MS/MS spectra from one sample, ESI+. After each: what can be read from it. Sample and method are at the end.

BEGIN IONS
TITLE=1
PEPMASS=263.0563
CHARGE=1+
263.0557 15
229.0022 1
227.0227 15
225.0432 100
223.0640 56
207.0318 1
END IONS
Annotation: Reads as siloxane background ion. Estimated probability 0.95. tR 4.7 min.

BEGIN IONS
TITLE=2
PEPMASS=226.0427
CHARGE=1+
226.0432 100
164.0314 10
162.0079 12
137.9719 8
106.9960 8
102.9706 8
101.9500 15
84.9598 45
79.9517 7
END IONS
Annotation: Reads as inorganic or metal-containing ion. Estimated probability 0.80. tR 4.7 min.

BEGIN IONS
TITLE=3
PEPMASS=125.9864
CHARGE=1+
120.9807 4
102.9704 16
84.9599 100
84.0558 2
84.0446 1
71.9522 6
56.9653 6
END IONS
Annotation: Reads as calcium adduct ion (CaC3H4NO2+). Estimated probability 0.65. tR 4.7 min.

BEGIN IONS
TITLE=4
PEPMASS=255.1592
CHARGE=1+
250.9394 4
232.9274 5
204.9344 6
195.1380 100 C12H19O2+
191.1428 5 C13H19O+
167.1429 12 C11H19O+
158.9273 5
151.1484 14 C11H19+
149.1327 14 C11H17+
139.0755 14 C8H11O2+
137.0961 7 C9H13O+
135.1163 4
135.0801 4 C9H11O+
109.1014 25 C8H13+
107.0860 3
97.0095 3
95.0855 7 C7H11+
89.9300 3
84.9599 5
84.0951 3
83.0853 4
71.9934 3
57.0703 13 C4H9+
END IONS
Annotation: C14H23O4+; most likely C14H22O4 as [M+H]+. No structure assigned. Estimated probability 0.89. tR 4.8 min.

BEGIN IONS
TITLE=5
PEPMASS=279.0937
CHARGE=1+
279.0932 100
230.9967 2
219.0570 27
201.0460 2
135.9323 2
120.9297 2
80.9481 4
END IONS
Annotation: Ion formula probably C18H16OP+. tR 4.8 min.

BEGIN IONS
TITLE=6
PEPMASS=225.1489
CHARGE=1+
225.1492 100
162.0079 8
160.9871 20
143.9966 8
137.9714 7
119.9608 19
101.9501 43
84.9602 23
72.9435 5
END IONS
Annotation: Ion formula probably C13H21O3+. The call may need more than this one scan. Much of the strong signal is not assigned to this ion. tR 4.8 min.

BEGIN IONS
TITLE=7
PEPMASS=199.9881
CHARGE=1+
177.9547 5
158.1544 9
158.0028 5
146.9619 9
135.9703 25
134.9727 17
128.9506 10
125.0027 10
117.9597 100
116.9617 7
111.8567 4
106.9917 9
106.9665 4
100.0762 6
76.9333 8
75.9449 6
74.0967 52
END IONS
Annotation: Reads as inorganic or metal-containing ion. Estimated probability 0.80. tR 4.8 min.

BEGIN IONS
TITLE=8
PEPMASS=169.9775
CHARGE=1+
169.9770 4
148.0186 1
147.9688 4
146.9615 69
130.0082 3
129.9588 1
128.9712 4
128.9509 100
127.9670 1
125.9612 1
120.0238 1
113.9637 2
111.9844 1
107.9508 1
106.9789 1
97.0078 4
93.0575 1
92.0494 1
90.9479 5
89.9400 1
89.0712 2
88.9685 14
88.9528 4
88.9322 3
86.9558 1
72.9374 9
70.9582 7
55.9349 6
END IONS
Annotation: Reads as inorganic or metal-containing ion. Estimated probability 0.80. tR 4.8 min.

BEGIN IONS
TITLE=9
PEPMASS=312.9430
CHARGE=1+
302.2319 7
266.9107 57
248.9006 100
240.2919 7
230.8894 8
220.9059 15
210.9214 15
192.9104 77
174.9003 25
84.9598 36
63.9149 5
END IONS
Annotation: Reads as inorganic or metal-containing ion. Estimated probability 0.80. tR 4.9 min.

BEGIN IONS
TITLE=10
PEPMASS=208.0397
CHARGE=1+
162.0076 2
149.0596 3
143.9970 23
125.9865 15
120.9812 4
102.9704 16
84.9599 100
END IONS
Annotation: Reads as calcium adduct ion (CaC7H10N3O2+). Estimated probability 0.80. tR 4.9 min.

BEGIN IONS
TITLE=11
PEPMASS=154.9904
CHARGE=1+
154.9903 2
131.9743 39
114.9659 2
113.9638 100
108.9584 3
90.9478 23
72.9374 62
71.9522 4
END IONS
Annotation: Reads as inorganic or metal-containing ion. Estimated probability 0.80. tR 5.0 min.

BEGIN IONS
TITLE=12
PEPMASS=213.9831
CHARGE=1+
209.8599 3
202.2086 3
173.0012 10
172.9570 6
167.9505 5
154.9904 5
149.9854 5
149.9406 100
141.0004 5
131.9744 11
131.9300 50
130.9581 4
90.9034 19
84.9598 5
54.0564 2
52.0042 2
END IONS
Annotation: Reads as inorganic or metal-containing ion. Estimated probability 0.80. tR 5.0 min.

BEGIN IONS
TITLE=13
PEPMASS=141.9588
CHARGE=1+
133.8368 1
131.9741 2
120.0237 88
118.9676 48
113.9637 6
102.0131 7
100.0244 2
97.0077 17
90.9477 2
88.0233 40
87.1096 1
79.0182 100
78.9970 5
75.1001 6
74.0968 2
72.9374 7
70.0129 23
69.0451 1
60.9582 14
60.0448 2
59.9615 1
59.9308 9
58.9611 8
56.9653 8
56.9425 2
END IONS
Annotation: Reads as inorganic or metal-containing ion. This scan alone may not settle the call. Estimated probability 0.78. tR 5.0 min.

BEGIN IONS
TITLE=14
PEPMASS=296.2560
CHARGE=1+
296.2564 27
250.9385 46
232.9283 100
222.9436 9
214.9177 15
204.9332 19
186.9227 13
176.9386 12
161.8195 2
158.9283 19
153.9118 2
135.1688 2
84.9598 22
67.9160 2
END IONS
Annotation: Reads as inorganic or metal-containing ion. Estimated probability 0.80. tR 5.1 min.

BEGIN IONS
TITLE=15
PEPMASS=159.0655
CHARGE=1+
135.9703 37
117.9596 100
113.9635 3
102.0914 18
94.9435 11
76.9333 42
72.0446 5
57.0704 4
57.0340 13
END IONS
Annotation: Reads as inorganic or metal-containing ion. This scan alone may not settle the call. Estimated probability 0.78. tR 5.1 min.

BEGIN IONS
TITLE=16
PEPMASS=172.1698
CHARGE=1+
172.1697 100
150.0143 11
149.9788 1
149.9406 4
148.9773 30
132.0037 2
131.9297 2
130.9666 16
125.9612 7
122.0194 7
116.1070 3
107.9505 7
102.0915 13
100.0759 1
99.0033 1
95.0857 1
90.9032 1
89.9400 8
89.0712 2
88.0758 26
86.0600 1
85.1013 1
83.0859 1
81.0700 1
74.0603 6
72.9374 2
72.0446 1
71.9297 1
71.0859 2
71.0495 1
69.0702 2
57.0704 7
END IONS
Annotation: C10H22NO+; most likely C10H21NO as [M+H]+. No structure assigned. tR 5.1 min.

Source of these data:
Mass spectrometer: Q Exactive
Sample: method: C18 reversed-phase UHPLC, Q Exactive, LC-MS/MS; run type: standard; material: Sigma chemical standard mixture
Title: ONR - Primary - Standards
Accession: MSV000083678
